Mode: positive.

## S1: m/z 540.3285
{mz 88.039, RelativeIntensity 6, ion C3H6NO2+ / mz 98.982, RelativeIntensity 9, ion H4O4P+ / mz 155.009, RelativeIntensity 18, ion C3H8O5P+ / mz 167.979, RelativeIntensity 9 / mz 173.018, RelativeIntensity 17, ion C3H10O6P+ / mz 282.282, RelativeIntensity 7 / mz 355.319, RelativeIntensity 100, ion C22H43O3+ / mz 356.320, RelativeIntensity 22 / mz 368.314, RelativeIntensity 20, ion C22H42NO3+ / mz 435.287, RelativeIntensity 5 / mz 477.269, RelativeIntensity 13 / mz 479.252, RelativeIntensity 13 / mz 538.321, RelativeIntensity 9}
-> Probably LPS 19:0, C25H50NO9P, as [M+H]+. Observed at 7.3 min.

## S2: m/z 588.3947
{mz 120.965, RelativeIntensity 10 / mz 142.937, RelativeIntensity 7 / mz 145.996, RelativeIntensity 5, ion C2H6NNaO3P+ / mz 164.918, RelativeIntensity 8 / mz 184.887, RelativeIntensity 17 / mz 226.949, RelativeIntensity 7 / mz 242.847, RelativeIntensity 5 / mz 284.809, RelativeIntensity 8 / mz 346.789, RelativeIntensity 10 / mz 425.394, RelativeIntensity 13, ion C27H53O3+ / mz 465.401, RelativeIntensity 7, ion C26H58O4P+ / mz 527.344, RelativeIntensity 8, ion C27H53NaO6P+ / mz 528.345, RelativeIntensity 9 / mz 545.356, RelativeIntensity 100, ion C27H55NaO7P+ / mz 546.357, RelativeIntensity 31 / mz 558.007, RelativeIntensity 6 / mz 585.417, RelativeIntensity 6 / mz 585.451, RelativeIntensity 7 / mz 588.392, RelativeIntensity 24, ion precursor}
-> Tentatively the lipid LPE 24:0 (C29H60NO7P, [M+Na]+). Observed at 9.4 min.

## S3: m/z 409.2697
{mz 81.069, RelativeIntensity 3 / mz 104.051, RelativeIntensity 7 / mz 112.998, RelativeIntensity 100, ion CH6O4P+ / mz 133.030, RelativeIntensity 12 / mz 150.057, RelativeIntensity 12 / mz 169.025, RelativeIntensity 64, ion C4H10O5P+ / mz 170.025, RelativeIntensity 5 / mz 364.284, RelativeIntensity 4}
-> Tentative composition C20H42O6P+. This ion alone may not settle the call. Observed at 7.6 min.

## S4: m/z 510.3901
{mz 86.095, RelativeIntensity 13, ion C5H12N+ / mz 104.105, RelativeIntensity 100, ion C5H14NO+ / mz 105.109, RelativeIntensity 12 / mz 124.997, RelativeIntensity 24 / mz 166.058, RelativeIntensity 8 / mz 181.022, RelativeIntensity 10 / mz 184.071, RelativeIntensity 85, ion C5H15NO4P+ / mz 185.078, RelativeIntensity 4 / mz 283.256, RelativeIntensity 5 / mz 336.319, RelativeIntensity 5 / mz 367.315, RelativeIntensity 10, ion C23H43O3+ / mz 368.315, RelativeIntensity 4 / mz 369.331, RelativeIntensity 10, ion C23H45O3+ / mz 453.219, RelativeIntensity 7 / mz 508.376, RelativeIntensity 13 / mz 510.391, RelativeIntensity 63, ion precursor}
-> Probably LPC O-18:0, C26H56NO6P, as [M+H]+. Observed at 7.5 min.

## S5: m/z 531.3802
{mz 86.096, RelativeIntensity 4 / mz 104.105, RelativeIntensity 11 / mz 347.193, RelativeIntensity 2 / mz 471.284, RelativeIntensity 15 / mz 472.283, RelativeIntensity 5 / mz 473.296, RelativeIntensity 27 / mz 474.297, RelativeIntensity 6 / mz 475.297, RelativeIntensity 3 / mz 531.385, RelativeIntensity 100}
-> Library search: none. Formula: undetermined. Small ions: 104.105 C5H14NO+, 86.096 C5H12N+. Commonly read as 104.105 (choline), 86.096 (leucine or isoleucine immonium), though other structures fit. Observed at 7.4 min.

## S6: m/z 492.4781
{mz 90.975, RelativeIntensity 8 / mz 123.043, RelativeIntensity 5, ion C7H7O2+ / mz 132.985, RelativeIntensity 5 / mz 137.056, RelativeIntensity 8 / mz 158.961, RelativeIntensity 6 / mz 184.887, RelativeIntensity 23 / mz 218.918, RelativeIntensity 7 / mz 236.237, RelativeIntensity 11 / mz 242.847, RelativeIntensity 14 / mz 252.266, RelativeIntensity 15, ion C17H34N+ / mz 252.879, RelativeIntensity 8 / mz 264.267, RelativeIntensity 100, ion C18H34N+ / mz 265.270, RelativeIntensity 13 / mz 282.280, RelativeIntensity 13 / mz 357.142, RelativeIntensity 6}
-> Tentative composition C32H62NO2+. This ion alone may not settle the call. Observed at 10.0 min.

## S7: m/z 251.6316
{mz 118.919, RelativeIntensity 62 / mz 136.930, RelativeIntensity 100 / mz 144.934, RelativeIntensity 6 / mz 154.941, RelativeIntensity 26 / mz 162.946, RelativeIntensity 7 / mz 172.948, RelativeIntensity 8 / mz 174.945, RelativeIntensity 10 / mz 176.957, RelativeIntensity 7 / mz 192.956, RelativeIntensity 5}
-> Reads as inorganic or metal-containing ion. Observed at 6.7 min.

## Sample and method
Organism or sample type: Mus musculus
Instrument: maXis
Time: day 15
Method: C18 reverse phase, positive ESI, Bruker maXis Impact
Treatment: Salmonella infection
Health: unhealthy (Salmonella infected)
Material: feces
Extract: 50% methanol
Sex: female
Data set: SEED - Mouse Fecal Samples
Accession: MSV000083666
